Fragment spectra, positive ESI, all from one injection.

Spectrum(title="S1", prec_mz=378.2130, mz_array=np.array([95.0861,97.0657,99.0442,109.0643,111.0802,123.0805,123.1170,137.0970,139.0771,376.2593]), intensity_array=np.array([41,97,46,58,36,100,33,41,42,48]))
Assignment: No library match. Ranked ion formulas (unconfirmed): C17H32NO8+, score 0.54. If right, neutral C17H28O8, [M+NH4]+. If C17H32NO8+: fragments: 137.0970 C9H13O+, 123.1170 C9H15+, 111.0802 C7H11O+, 109.0643 C7H9O+, 99.0442 C5H7O2+, 97.0657 C6H9O+, 95.0861 C7H11+. RT 15 s.

Spectrum(title="S2", prec_mz=436.2537, mz_array=np.array([97.0638,109.0643,109.1030,121.1007,123.0805,137.0973,159.1153,171.1170,198.0429,227.1795]), intensity_array=np.array([34,23,30,32,100,25,24,23,22,27]), ann=["C6H9O+","C7H9O+","","C9H13+","","","C12H15+","C13H15+","","C17H23+"])
Assignment: Ion formula probably C20H38NO9+. This spectrum alone may not be enough to confirm it. RT 18 s.

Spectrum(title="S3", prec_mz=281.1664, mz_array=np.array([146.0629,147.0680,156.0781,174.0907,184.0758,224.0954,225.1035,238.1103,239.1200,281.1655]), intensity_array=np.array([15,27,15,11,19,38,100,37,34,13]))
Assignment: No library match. Ranked ion formulas (unconfirmed): C16H26O2P+, score 0.29. Mass differences fit C3H6 to 239.1200, C4H8 to 225.1035. RT 20 s.

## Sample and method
Species: Chaetomium homopilatum
MS platform: impact HD
Preparation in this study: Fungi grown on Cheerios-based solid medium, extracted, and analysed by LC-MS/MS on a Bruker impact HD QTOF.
Medium: Cheerios-based medium
Material: fungal culture extract
Project: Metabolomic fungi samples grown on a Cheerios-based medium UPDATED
